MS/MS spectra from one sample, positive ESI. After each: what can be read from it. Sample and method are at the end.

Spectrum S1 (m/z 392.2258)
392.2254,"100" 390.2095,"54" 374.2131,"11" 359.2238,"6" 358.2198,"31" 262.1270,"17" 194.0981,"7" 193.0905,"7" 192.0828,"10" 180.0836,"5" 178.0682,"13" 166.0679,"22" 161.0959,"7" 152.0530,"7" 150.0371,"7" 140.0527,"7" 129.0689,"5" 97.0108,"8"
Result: Best ion formula, uncertain: C22H34NO3S+. RT = 3.6 min.
Fragment ions: 392.2254: C22H34NO3S+ (precursor); 374.2131: C22H32NO2S+ (H2O lost); 262.1270: C15H20NOS+; 193.0905: C11H15NS+•; 192.0828: C11H14NS+; 180.0836: C10H14NS+; 178.0682: C10H12NS+; 166.0679: C9H12NS+; 161.0959: C11H13O+; 152.0530: C8H10NS+; 150.0371: C8H8NS+; 140.0527: C7H10NS+; 129.0689: C10H9+; 97.0108: C5H5S+

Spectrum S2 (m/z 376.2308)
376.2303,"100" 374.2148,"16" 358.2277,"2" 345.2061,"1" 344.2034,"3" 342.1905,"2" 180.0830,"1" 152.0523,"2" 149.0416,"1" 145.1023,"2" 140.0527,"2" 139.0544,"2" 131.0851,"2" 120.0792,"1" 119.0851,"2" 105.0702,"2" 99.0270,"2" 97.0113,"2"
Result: Best ion formula, uncertain: C22H34NO2S+. RT = 3.6 min

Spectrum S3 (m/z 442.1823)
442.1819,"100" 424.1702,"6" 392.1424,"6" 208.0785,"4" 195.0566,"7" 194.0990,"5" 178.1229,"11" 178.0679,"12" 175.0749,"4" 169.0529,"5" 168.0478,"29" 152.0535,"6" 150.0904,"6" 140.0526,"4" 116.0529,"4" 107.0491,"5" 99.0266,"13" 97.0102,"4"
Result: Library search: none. Formula: undetermined. Neutral losses: H2O to 424.1702. RT = 3.6 min

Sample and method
Species: Cyanobacteria
Instrument: maXis
Dataset: Cyanobacteria Plate 32 33 34
Tags: cyanobacterial extracts
